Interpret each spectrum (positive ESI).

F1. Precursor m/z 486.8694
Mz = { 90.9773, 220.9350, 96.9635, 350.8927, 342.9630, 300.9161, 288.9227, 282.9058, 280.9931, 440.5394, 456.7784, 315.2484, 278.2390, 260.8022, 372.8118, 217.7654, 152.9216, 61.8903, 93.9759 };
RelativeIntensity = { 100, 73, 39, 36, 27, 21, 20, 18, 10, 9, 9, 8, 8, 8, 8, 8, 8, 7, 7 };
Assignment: Reads as inorganic or metal-containing ion. (p = 0.80). RT = 33.2 min Energy setting: 27.5.

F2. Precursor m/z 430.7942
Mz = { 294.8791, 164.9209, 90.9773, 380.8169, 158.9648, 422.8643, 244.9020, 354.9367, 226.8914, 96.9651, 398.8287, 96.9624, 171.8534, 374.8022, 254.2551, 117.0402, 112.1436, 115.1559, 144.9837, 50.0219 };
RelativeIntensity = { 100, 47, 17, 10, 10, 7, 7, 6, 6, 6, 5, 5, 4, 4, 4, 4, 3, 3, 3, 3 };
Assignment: Reads as inorganic or metal-containing ion. (p = 0.80) The spectrum may be mixed. RT = 33.2 min Energy setting: 27.5.

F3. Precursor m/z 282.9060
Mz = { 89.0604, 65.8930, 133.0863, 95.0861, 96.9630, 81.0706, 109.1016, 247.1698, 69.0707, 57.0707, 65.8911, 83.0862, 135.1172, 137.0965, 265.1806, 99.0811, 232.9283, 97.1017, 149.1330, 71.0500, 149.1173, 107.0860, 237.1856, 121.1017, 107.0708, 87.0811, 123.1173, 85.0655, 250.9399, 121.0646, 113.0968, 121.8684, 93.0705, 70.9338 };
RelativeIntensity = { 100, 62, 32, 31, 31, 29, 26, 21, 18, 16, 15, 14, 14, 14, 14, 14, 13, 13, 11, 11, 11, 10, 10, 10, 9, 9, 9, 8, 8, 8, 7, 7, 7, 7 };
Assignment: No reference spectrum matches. Formula: undetermined. Low-mass fragments fit 81.0706 C6H9+. The spectrum may be mixed. RT = 33.2 min Energy setting: 27.5.

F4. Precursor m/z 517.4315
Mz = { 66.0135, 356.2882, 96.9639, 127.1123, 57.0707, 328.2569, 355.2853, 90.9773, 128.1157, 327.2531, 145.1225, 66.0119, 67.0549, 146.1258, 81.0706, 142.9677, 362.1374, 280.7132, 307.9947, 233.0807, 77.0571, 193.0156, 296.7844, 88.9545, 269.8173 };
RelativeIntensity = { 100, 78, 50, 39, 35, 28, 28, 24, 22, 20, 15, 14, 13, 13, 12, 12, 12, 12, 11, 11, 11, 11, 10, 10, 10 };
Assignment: Composition C29H58NO6+; not identified further. What was isolated is the M+1 isotope of that ion. RT = 33.2 min Energy setting: 27.5.

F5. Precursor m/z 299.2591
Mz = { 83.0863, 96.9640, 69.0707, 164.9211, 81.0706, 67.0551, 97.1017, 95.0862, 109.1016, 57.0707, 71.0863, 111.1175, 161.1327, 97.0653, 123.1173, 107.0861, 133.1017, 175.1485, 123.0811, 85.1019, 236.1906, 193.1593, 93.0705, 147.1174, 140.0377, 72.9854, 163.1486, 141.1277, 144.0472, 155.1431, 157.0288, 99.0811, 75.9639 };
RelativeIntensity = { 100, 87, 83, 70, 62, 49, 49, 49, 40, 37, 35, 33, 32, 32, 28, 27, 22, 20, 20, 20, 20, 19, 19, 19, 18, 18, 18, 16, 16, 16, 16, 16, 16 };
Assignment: Likely the lipid FA 18:1;O (C18H34O3, [M+H]+). (p = 0.82) The spectrum may be mixed. RT = 33.2 min Energy setting: 27.5.
Fragment ions: 57.0707: C4H9+ | 67.0551: C5H7+ | 69.0707: C5H9+ | 71.0863: C5H11+ | 81.0706: C6H9+ | 83.0863: C6H11+ | 85.1019: C6H13+ | 93.0705: C7H9+ | 95.0862: C7H11+ | 97.0653: C6H9O+ | 97.1017: C7H13+ | 99.0811: C6H11O+ | 107.0861: C8H11+ (loss of C10H24O3) | 109.1016: C8H13+ (loss of C10H22O3) | 111.1175: C8H15+ (loss of C10H20O3) | 123.0811: C8H11O+ (loss of C10H24O2) | 123.1173: C9H15+ (loss of C9H20O3) | 133.1017: C10H13+ (loss of C8H22O3) | 141.1277: C9H17O+ (loss of C9H18O2) | 147.1174: C11H15+ (loss of C7H20O3) | 155.1431: C10H19O+ (loss of C8H16O2) | 161.1327: C12H17+ (loss of C6H18O3) | 163.1486: C12H19+ (loss of C6H16O3)

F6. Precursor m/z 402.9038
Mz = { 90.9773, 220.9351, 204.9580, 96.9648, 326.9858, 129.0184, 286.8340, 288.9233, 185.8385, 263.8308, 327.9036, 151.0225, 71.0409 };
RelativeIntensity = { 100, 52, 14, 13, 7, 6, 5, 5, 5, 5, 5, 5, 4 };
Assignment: Reads as inorganic or metal-containing ion. (p = 0.80). RT = 33.3 min Energy setting: 27.5.

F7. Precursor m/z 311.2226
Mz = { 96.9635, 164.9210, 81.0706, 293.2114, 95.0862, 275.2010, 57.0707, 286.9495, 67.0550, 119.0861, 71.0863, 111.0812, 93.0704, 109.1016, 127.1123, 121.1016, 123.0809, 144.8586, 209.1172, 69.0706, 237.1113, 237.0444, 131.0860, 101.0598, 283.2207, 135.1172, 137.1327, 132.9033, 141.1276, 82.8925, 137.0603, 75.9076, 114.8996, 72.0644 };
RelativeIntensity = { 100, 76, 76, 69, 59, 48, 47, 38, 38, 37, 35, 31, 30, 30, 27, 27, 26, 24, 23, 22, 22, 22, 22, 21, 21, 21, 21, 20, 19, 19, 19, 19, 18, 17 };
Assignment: Best ion formula, uncertain: C18H31O4+. (p = 0.78) The spectrum may be mixed. RT = 33.3 min Energy setting: 27.5.
Fragment ions: 57.0707: C4H9+ | 67.0550: C5H7+ | 69.0706: C5H9+ | 71.0863: C5H11+ | 81.0706: C6H9+ | 93.0704: C7H9+ | 95.0862: C7H11+ | 101.0598: C5H9O2+ | 109.1016: C8H13+ | 111.0812: C7H11O+ | 119.0861: C9H11+ (loss of C9H20O4) | 121.1016: C9H13+ (loss of C9H18O4) | 123.0809: C8H11O+ (loss of C10H20O3) | 127.1123: C8H15O+ (loss of C10H16O3) | 131.0860: C10H11+ (loss of C8H20O4) | 135.1172: C10H15+ (loss of C8H16O4) | 137.0603: C8H9O2+ (loss of C10H22O2) | 137.1327: C10H17+ (loss of C8H14O4) | 141.1276: C9H17O+ (loss of C9H14O3) | 209.1172: C12H17O3+ (loss of C6H14O) | 275.2010: C18H27O2+ (loss of 2 H2O) | 293.2114: C18H29O3+ (loss of H2O)

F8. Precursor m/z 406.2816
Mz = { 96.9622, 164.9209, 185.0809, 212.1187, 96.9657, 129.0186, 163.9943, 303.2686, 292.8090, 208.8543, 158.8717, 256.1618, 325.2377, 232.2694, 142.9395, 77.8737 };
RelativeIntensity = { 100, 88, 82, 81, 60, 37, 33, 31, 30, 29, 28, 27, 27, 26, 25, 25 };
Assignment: Composition C20H40NO7+; not identified further. This scan alone may not settle the call. Much of the strong signal is not assigned to this ion. RT = 33.4 min Energy setting: 27.5.

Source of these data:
Organism or sample type: Homo sapiens
MS platform: Thermo Q Exactive Orbitrap
Preparation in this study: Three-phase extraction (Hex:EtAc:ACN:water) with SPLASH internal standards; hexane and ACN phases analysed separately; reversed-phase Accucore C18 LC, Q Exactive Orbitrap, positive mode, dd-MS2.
Clinical group: healthy
Extract: acetonitrile phase (polar lipids)
Material: adipose tissue
Run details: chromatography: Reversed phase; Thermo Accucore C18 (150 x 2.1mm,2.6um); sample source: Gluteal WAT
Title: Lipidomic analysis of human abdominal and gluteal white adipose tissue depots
